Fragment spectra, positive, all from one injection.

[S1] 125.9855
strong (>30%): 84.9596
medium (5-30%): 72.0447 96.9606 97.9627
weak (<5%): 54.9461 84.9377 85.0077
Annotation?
Reads as inorganic or metal-containing ion. (p = 0.80). Eluted at 0.3 min.

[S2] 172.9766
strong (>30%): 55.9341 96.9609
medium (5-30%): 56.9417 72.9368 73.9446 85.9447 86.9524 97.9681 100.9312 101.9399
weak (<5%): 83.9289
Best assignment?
Reads as inorganic or metal-containing ion. (p = 0.80). Eluted at 0.2 min.

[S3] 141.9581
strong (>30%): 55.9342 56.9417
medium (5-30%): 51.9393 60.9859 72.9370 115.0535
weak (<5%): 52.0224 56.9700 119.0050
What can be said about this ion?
Reads as inorganic or metal-containing ion. (p = 0.80). Eluted at 0.2 min.

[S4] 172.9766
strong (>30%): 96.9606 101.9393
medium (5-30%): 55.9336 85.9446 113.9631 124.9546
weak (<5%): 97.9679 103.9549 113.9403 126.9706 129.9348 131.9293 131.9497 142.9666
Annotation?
Reads as inorganic or metal-containing ion. (p = 0.80). Eluted at 0.2 min.

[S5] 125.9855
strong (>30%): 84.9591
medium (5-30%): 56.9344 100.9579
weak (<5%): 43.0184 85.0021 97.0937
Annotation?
Reads as inorganic or metal-containing ion. This scan alone may not settle the call. (p = 0.77). Eluted at 0.2 min.

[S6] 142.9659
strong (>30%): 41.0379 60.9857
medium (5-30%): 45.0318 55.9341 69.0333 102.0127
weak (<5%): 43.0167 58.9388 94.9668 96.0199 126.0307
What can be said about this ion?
Best ion formula, uncertain: C3H5Cl2O2+. Much of the strong signal is not assigned to this ion. Eluted at 0.3 min.

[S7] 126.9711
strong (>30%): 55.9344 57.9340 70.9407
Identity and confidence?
Best ion formula, uncertain: C3H5Cl2O+. This scan alone may not settle the call. Much of the strong signal is not assigned to this ion. Eluted at 0.3 min.

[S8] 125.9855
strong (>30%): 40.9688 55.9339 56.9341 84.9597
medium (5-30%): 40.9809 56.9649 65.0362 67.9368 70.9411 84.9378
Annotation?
Reads as inorganic or metal-containing ion. (p = 0.80). Eluted at 0.2 min.

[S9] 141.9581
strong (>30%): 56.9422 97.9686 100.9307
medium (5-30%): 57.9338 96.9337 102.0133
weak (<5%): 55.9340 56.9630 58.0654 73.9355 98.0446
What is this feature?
Reads as inorganic or metal-containing ion. (p = 0.80). Eluted at 0.2 min.

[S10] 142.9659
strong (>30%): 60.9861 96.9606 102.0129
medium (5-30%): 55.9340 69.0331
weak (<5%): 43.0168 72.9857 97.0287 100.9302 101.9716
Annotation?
Precursor loses CH2O2 to 96.9606. Best ion formula, uncertain: C3H5Cl2O2+. Much of the strong signal is not assigned to this ion. Eluted at 0.3 min.

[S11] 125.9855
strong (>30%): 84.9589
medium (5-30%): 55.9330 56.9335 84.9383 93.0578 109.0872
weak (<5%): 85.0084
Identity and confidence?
Reads as inorganic or metal-containing ion. (p = 0.80). Eluted at 0.2 min.

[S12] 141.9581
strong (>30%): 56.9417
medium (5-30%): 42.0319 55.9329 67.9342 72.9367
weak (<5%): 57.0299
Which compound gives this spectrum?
Reads as inorganic or metal-containing ion. (p = 0.80). Eluted at 0.3 min.

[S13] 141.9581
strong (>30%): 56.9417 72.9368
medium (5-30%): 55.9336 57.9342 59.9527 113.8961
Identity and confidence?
Reads as inorganic or metal-containing ion. (p = 0.80). Eluted at 0.2 min.

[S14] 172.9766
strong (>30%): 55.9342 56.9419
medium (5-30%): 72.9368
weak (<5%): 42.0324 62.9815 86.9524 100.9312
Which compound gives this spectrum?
Reads as inorganic or metal-containing ion. (p = 0.80). Eluted at 0.2 min.

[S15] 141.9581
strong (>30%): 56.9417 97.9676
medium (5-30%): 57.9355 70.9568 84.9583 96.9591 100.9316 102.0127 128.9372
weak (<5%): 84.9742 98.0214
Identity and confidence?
Reads as inorganic or metal-containing ion. (p = 0.80). Eluted at 0.3 min.

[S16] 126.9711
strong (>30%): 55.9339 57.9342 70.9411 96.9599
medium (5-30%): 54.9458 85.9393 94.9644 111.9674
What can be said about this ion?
Reads as inorganic or metal-containing ion. (p = 0.80). Eluted at 0.2 min.

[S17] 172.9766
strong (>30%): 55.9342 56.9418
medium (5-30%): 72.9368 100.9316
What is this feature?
Reads as inorganic or metal-containing ion. (p = 0.80). Eluted at 0.2 min.

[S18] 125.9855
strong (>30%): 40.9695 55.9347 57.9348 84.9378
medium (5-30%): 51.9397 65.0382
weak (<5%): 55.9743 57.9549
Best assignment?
Reads as inorganic or metal-containing ion. (p = 0.80). Eluted at 0.2 min.

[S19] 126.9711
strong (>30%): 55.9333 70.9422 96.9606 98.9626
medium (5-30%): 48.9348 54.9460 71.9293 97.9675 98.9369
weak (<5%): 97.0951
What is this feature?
Reads as inorganic or metal-containing ion. (p = 0.80). Eluted at 0.2 min.

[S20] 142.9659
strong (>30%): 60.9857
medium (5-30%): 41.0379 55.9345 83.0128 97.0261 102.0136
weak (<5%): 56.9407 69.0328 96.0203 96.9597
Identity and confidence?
Best ion formula, uncertain: C3H5Cl2O2+. Much of the strong signal is not assigned to this ion. Eluted at 0.2 min.

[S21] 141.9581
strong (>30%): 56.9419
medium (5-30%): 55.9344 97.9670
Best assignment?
Reads as inorganic or metal-containing ion. (p = 0.80). Eluted at 0.2 min.

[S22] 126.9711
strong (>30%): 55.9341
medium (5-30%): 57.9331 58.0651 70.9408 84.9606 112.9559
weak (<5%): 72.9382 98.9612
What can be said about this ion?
Reads as inorganic or metal-containing ion. (p = 0.80). Eluted at 0.2 min.

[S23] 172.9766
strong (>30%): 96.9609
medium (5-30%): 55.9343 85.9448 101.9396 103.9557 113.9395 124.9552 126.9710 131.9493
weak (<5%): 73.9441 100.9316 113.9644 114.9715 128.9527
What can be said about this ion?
Reads as inorganic or metal-containing ion. (p = 0.80). Eluted at 0.2 min.

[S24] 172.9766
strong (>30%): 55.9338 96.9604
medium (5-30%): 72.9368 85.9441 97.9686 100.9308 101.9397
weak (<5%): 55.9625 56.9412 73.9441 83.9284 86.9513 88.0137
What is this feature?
Reads as inorganic or metal-containing ion. (p = 0.80). Eluted at 0.2 min.

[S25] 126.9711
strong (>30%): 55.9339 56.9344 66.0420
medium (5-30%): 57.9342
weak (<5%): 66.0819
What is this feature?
Reads as inorganic or metal-containing ion. (p = 0.80). Eluted at 0.2 min.

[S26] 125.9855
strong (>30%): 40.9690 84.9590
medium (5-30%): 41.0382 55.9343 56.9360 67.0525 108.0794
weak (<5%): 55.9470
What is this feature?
Reads as inorganic or metal-containing ion. (p = 0.80). Eluted at 0.3 min.

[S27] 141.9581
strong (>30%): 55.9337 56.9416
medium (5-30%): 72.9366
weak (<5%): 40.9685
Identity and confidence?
Reads as inorganic or metal-containing ion. (p = 0.80). Eluted at 0.3 min.

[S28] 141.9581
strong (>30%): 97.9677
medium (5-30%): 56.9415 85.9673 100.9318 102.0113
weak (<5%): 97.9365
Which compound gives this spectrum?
Reads as inorganic or metal-containing ion. (p = 0.80). Eluted at 0.2 min.

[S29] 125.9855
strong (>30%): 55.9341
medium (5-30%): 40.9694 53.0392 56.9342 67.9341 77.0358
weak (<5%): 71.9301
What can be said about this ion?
Reads as inorganic or metal-containing ion. (p = 0.80). Eluted at 0.3 min.

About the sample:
Species: Aspergillus section Flavi
Instrument: Agilent Quadrupole Time-of-Flight LC/MS
Preparation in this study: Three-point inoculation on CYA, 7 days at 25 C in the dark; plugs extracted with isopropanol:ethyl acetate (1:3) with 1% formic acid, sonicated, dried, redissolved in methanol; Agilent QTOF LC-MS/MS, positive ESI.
Sample: material: agar culture plugs; time: 7 days; extract: isopropanol:ethyl acetate (1:3) with 1% formic acid; medium: Czapek yeast agar (CYA)
Study: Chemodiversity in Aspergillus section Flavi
